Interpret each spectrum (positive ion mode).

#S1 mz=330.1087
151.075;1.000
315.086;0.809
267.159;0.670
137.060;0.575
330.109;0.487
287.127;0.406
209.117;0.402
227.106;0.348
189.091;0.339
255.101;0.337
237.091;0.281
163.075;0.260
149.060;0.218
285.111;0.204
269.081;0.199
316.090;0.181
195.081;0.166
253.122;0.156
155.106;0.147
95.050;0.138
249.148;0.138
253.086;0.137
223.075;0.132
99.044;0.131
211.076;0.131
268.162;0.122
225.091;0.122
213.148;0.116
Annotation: Probably not a sample metabolite as such: calcium adduct ion, CaC12H22N2O6+. tR 2.8 min.

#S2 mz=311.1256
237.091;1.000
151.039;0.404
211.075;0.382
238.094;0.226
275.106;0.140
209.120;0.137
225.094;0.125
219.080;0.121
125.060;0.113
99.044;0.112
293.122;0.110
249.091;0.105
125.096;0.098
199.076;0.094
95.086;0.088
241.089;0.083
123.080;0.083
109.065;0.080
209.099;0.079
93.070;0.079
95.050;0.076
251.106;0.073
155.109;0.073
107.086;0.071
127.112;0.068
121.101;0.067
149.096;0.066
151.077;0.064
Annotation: Neutral losses: 2 H2O to 275.106. Fragments with one fitting formula: 149.096 C10H13O+, 127.112 C8H15O+, 125.096 C8H13O+, 125.060 C7H9O2+, 121.101 C9H13+, 109.065 C7H9O+, 107.086 C8H11+, 99.044 C5H7O2+, 95.086 C7H11+, 95.050 C6H7O+, 93.070 C7H9+. No formula scored well. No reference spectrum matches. tR 2.8 min.

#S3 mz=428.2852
89.060;1.000 <C4H9O2+>
133.086;0.669 <C6H13O3+>
87.045;0.464 <C4H7O2+>
129.091;0.338 <C7H13O2+>
85.065;0.245 <C5H9O+>
177.112;0.182 <C8H17O4+>
173.117;0.160 <C9H17O3+>
411.258;0.148 <C19H39O9+ (loss of NH3)>
117.091;0.065 <C6H13O2+>
90.063;0.054
134.089;0.050
412.262;0.046
131.070;0.031
130.094;0.029
88.048;0.028
245.069;0.026
221.137;0.024
175.097;0.023
125.096;0.022
428.282;0.022 <C19H42NO9+ precursor>
107.071;0.020
Annotation: Tentatively C=CCOCCOCCOCCOCCOCCOCCOCCOCCO (C19H38O9, [M+NH4]+). Class: Organooxygen compounds. tR 2.8 min.
Ranked candidates for C19H38O9 [M+NH4]+: 0.61 C=CCOCCOCCOCCOCCOCCOCCOCCOCCO | 0.05 C=C(C)OCCOCCOCCOCCOCCOCCOCCOCCO | 0.34 none of these

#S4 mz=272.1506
272.150;1.000 <C14H18N5O+ precursor>
173.070;0.116 <C8H7N5+•>
174.077;0.103 <C8H8N5+ (loss of C6H10O)>
219.101;0.022
130.050;0.021
125.096;0.020 <C8H13O+>
109.065;0.019 <C7H9O+>
237.116;0.018
245.070;0.017
191.107;0.016
165.070;0.013
81.070;0.013 <C6H9+>
95.050;0.013 <C6H7O+>
95.087;0.012
175.082;0.012
211.076;0.012
93.070;0.012 <C7H9+>
251.091;0.012
135.080;0.012 <C9H11O+>
84.045;0.011 <C4H6NO+>
107.086;0.011 <C8H11+>
183.083;0.010
99.044;0.010
123.081;0.010
255.126;0.010
83.050;0.009 <C5H7O+>
172.064;0.009
119.086;0.009 <C9H11+>
Annotation: Tentatively 1,N6-4-Oxo-(2E)-nonenal-adenine, CCCCCC(=O)Cc1cnc2c3[nH]cnc3ncn12 (C14H17N5O, [M+H]+). tR 2.8 min.
Ranked candidates for C14H17N5O [M+H]+: 0.68 1,N6-4-Oxo-(2E)-nonenal-adenine, CCCCCC(=O)Cc1cnc2c3[nH]cnc3ncn12 | 0.32 none of these

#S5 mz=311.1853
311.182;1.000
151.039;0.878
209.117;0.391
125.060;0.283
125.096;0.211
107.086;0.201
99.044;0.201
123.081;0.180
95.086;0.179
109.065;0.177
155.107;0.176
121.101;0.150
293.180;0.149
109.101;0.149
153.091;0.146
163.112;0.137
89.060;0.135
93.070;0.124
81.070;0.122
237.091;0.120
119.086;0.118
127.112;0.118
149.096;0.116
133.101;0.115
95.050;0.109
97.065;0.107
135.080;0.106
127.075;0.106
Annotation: Tentative formulas, best first: C17H27O5+ (score 0.79, explains 92%). Assuming C17H27O5+: fragments: 209.117 C12H17O3+, 163.112 C11H15O+, 155.107 C9H15O2+, 153.091 C9H13O2+, 151.039 C8H7O3+, 149.096 C10H13O+, 135.080 C9H11O+, 133.101 C10H13+, 127.112 C8H15O+, 127.075 C7H11O2+, 125.096 C8H13O+, 125.060 C7H9O2+, 121.101 C9H13+, 119.086 C9H11+, 109.101 C8H13+, 109.065 C7H9O+, 107.086 C8H11+, 99.044 C5H7O2+, 97.065 C6H9O+, 95.086 C7H11+, 95.050 C6H7O+, 93.070 C7H9+, 81.070 C6H9+. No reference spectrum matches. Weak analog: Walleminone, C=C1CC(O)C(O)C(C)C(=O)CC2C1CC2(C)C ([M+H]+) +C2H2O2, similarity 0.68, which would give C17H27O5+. tR 2.8 min.

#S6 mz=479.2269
107.049;1.000 <C7H7O+>
187.112;0.238 <C13H15O+>
133.065;0.203 <C9H9O+>
137.060;0.097 <C8H9O2+>
147.080;0.094 <C10H11O+>
108.053;0.084
149.060;0.083 <C9H9O2+>
281.154;0.077 <C19H21O2+>
173.060;0.069 <C11H9O2+>
131.049;0.062 <C9H7O+>
161.096;0.056 <C11H13O+>
145.065;0.049 <C10H9O+>
157.064;0.046 <C11H9O+>
188.115;0.044
121.065;0.041 <C8H9O+>
181.049;0.035
269.102;0.034
305.153;0.033
317.065;0.032
171.080;0.031
211.112;0.031
95.050;0.029
134.068;0.028
215.070;0.027
199.075;0.024
175.075;0.024
99.044;0.023
159.080;0.023
Annotation: Tentatively OCC1OC(OC(CCc2ccc(O)cc2)CC(O)CCc2ccc(O)cc2)C(O)C(O)C1O or a related isomer (C25H34O9, [M+H]+). tR 2.8 min.
Ranked candidates for C25H34O9 [M+H]+: 0.19 OCC1OC(OC(CCc2ccc(O)cc2)CC(O)CCc2ccc(O)cc2)C(O)C(O)C1O | 0.81 none of these

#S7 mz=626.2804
107.049;1.000 <C7H7O+>
133.065;0.641 <C9H9O+>
297.148;0.298 <C19H21O3+>
315.159;0.172 <C19H23O4+>
191.106;0.145 <C12H15O2+>
177.091;0.134 <C11H13O2+>
115.039;0.110 <C5H7O3+>
149.060;0.099 <C9H9O2+>
97.029;0.078 <C5H5O2+>
108.053;0.078
134.068;0.069
298.151;0.068
165.091;0.057 <C10H13O2+>
87.045;0.050 <C4H7O2+>
316.163;0.040
85.029;0.037
279.138;0.030
121.065;0.028
181.050;0.028
447.346;0.022
184.073;0.021
Annotation: Tentatively O=C(CCc1ccc(O)cc1)CC(CCc1ccc(O)cc1)OC1OCC(O)C(OC2OC(CO)C(O)C(O)C2O)C1O or a related isomer (C30H40O13, [M+NH4]+). Class: Diarylheptanoids. tR 2.8 min.
Ranked candidates for C30H40O13 [M+NH4]+: 0.05 O=C(CCc1ccc(O)cc1)CC(CCc1ccc(O)cc1)OC1OC(CO)C(O)C(O)C1OC1OCC(O)(CO)C1O | 0.04 O=C(CCc1ccc(O)cc1)CC(CCc1ccc(O)cc1)OC1OC(COC2OC(CO)C(O)C2O)C(O)C(O)C1O | 0.04 O=C(CCc1ccc(O)cc1)CC(CCc1ccc(O)cc1)OC1OC(COC2OCC(O)(CO)C2O)C(O)C(O)C1O | 0.03 O=C(CCc1ccc(O)cc1)CC(CCc1ccc(O)cc1)OC1OCC(O)C(OC2OC(CO)C(O)C(O)C2O)C1O | 0.84 none of these

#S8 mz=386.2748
89.060;1.000 <C4H9O2+>
272.150;0.447
133.086;0.404 <C6H13O3+>
131.107;0.300 <C7H15O2+>
235.096;0.289
369.248;0.276 <C17H37O8+ (loss of NH3)>
151.039;0.218 <C8H7O3+>
123.044;0.169 <C7H7O2+>
207.101;0.165 <C12H15O3+>
165.091;0.152 <C10H13O2+>
87.081;0.152 <C5H11O+>
161.096;0.138 <C11H13O+>
175.133;0.125 <C9H19O3+>
99.044;0.123 <C5H7O2+>
177.112;0.116 <C8H17O4+>
137.096;0.100 <C9H13O+>
109.065;0.069 <C7H9O+>
307.195;0.068
183.102;0.065 <C10H15O3+>
181.050;0.064
95.051;0.064
303.091;0.063
163.039;0.063
147.044;0.063 <C9H7O2+>
137.060;0.063 <C8H9O2+>
370.251;0.062
369.133;0.061
107.087;0.059
Annotation: Ion C17H40NO8+, likely [M+NH4]+ of C17H36O8; structure open. Class: Organooxygen compounds. tR 2.8 min.
Ranked candidates for C17H36O8 [M+NH4]+: 0.31 CCCOCCOCCOCCOCCOCCOCCOCCO | 0.16 CC(C)OCCOCCOCCOCCOCCOCCOCCO | 0.53 none of these

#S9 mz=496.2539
107.049;1.000 <C7H7O+>
187.112;0.232 <C13H15O+>
281.153;0.186
133.065;0.175 <C9H9O+>
151.039;0.102 <C8H7O3+>
147.080;0.098 <C10H11O+>
108.053;0.081
181.049;0.055 <C9H9O4+>
282.157;0.053
161.096;0.052 <C11H13O+>
299.164;0.035
185.081;0.034
121.065;0.032
188.115;0.030
145.065;0.024
447.346;0.022
Annotation: Tentatively OCC1OC(OC(CCc2ccc(O)cc2)CC(O)CCc2ccc(O)cc2)C(O)C(O)C1O or a related isomer (C25H34O9, [M+NH4]+). tR 2.9 min.
Ranked candidates for C25H34O9 [M+NH4]+: 0.52 OCC1OC(OC(CCc2ccc(O)cc2)CC(O)CCc2ccc(O)cc2)C(O)C(O)C1O | 0.06 OCC1OC(OC(CCc2ccc(O)cc2)C(O)CCCc2ccc(O)cc2)C(O)C(O)C1O | 0.42 none of these

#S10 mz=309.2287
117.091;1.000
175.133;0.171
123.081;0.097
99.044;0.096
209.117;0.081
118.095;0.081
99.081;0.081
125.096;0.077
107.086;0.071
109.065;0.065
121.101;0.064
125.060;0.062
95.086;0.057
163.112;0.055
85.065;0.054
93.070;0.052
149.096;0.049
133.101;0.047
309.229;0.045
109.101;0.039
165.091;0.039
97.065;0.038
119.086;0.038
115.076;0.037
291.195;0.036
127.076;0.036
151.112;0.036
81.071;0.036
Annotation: Fragments with one fitting formula: 121.101 C9H13+, 117.091 C6H13O2+, 109.065 C7H9O+, 107.086 C8H11+, 99.081 C6H11O+, 99.044 C5H7O2+, 95.086 C7H11+, 93.070 C7H9+, 85.065 C5H9O+. No formula scored well. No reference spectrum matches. tR 2.9 min.

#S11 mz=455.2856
89.060;1.000 <C4H9O2+>
87.045;0.509 <C4H7O2+>
133.086;0.482 <C6H13O3+>
129.091;0.241 <C7H13O2+>
85.065;0.229 <C5H9O+>
123.044;0.099 <C7H7O2+>
177.112;0.078 <C8H17O4+>
439.175;0.077
173.117;0.076 <C9H17O3+>
117.091;0.061 <C6H13O2+>
90.064;0.050
109.065;0.049 <C7H9O+>
95.051;0.048
99.045;0.048 <C5H7O2+>
287.128;0.046
134.089;0.041
165.091;0.039
131.070;0.037
123.082;0.035
125.098;0.034
181.052;0.034
184.076;0.032
111.082;0.031
149.098;0.029
93.071;0.028
137.098;0.027
88.049;0.027
151.077;0.027
Annotation: Best ion formula, uncertain: C21H43O10+. tR 2.9 min.

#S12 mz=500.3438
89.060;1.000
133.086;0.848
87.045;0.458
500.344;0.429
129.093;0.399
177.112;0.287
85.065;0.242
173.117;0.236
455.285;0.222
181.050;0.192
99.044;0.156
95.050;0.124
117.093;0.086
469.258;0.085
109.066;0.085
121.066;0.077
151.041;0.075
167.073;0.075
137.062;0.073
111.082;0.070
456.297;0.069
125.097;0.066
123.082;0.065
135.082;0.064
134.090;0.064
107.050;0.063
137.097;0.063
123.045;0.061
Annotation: Neutral losses: C2H7N to 455.285. Fragments with one fitting formula: 173.117 C9H17O3+, 133.086 C6H13O3+, 99.044 C5H7O2+, 95.050 C6H7O+, 89.060 C4H9O2+, 87.045 C4H7O2+, 85.065 C5H9O+. Commonly read as 133.086 (polyethylene glycol unit), 89.060 (polyethylene glycol unit), though other structures fit. Tentative formulas, best first: C23H50NO10+ (score 0.20, explains 68%). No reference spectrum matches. tR 2.9 min.

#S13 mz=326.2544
137.060;1.000 <C8H9O2+>
117.091;0.833 <C6H13O2+>
163.075;0.703
133.065;0.389 <C9H9O+>
309.228;0.319 <C15H33O6+ (loss of NH3)>
175.133;0.257 <C9H19O3+>
99.044;0.229 <C5H7O2+>
125.096;0.223 <C8H13O+>
123.081;0.180
151.075;0.174 <C9H11O2+>
291.195;0.173
109.065;0.166 <C7H9O+>
135.080;0.163 <C9H11O+>
107.086;0.156 <C8H11+>
163.112;0.144 <C11H15O+>
131.049;0.135
295.132;0.122
93.070;0.119 <C7H9+>
85.065;0.118 <C5H9O+>
121.101;0.112 <C9H13+>
133.101;0.110 <C10H13+>
165.091;0.109 <C10H13O2+>
209.154;0.109 <C13H21O2+>
95.086;0.106 <C7H11+>
95.050;0.104 <C6H7O+>
153.091;0.100 <C9H13O2+>
99.081;0.095 <C6H11O+>
105.070;0.090 <C8H9+>
Annotation: Ion C15H36NO6+, likely [M+NH4]+ of C15H32O6; structure open. A better scan would help confirm this. tR 2.9 min.
Ranked candidates for C15H32O6 [M+NH4]+: 0.18 OCCCOCCCOCCCOCCCOCCCO | 0.05 PPG (5), CC(O)COC(C)COC(C)COC(C)COC(C)CO | 0.77 none of these

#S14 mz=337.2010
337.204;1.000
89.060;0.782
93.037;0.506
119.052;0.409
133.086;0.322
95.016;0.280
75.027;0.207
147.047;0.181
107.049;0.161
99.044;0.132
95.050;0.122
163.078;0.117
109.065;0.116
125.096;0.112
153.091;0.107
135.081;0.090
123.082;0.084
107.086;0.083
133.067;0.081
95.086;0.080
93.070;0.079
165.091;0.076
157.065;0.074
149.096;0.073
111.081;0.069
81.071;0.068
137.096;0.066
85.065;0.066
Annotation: Fragments with one fitting formula: 149.096 C10H13O+, 137.096 C9H13O+, 135.081 C9H11O+, 133.086 C6H13O3+, 125.096 C8H13O+, 111.081 C7H11O+, 109.065 C7H9O+, 107.086 C8H11+, 107.049 C7H7O+, 99.044 C5H7O2+, 95.086 C7H11+, 95.050 C6H7O+, 93.070 C7H9+, 89.060 C4H9O2+, 85.065 C5H9O+. Commonly read as 133.086 (polyethylene glycol unit), 89.060 (polyethylene glycol unit), though other structures fit. No formula scored well. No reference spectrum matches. tR 2.9 min.

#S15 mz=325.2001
137.060;1.000 <C8H9O2+>
163.075;0.765 <C10H11O2+>
133.065;0.420 <C9H9O+>
181.049;0.373 <C9H9O4+>
325.198;0.348 <C18H29O5+ precursor>
117.091;0.342 <C6H13O2+>
295.133;0.167
151.075;0.165 <C9H11O2+>
131.049;0.138 <C9H7O+>
99.044;0.128 <C5H7O2+>
309.228;0.126
135.080;0.112 <C9H11O+>
175.133;0.103 <C9H19O3+>
123.081;0.097
109.065;0.080 <C7H9O+>
121.065;0.078 <C8H9O+>
145.065;0.077 <C10H9O+>
125.096;0.076 <C8H13O+>
115.076;0.075 <C6H11O2+>
263.106;0.069
107.086;0.065 <C8H11+>
105.070;0.059 <C8H9+>
95.049;0.059 <C6H7O+>
97.065;0.058 <C6H9O+>
182.053;0.054
133.101;0.053 <C10H13+>
291.195;0.052
95.086;0.051 <C7H11+>
Annotation: Ion C18H29O5+, likely [M+H]+ of C18H28O5; structure open. A better scan would help confirm this. tR 2.9 min.

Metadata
Species named by the depositors: Bike
Acquired on: Q Exactive
Study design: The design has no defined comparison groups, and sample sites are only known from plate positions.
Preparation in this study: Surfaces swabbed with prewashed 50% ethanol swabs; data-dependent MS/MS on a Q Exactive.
Setting: bike and helmet surfaces
Extract: 50% ethanol swab
Material: swab of bike, helmet or lock surface
Project: Wide MS Course Human Habitat Group 1
Accession: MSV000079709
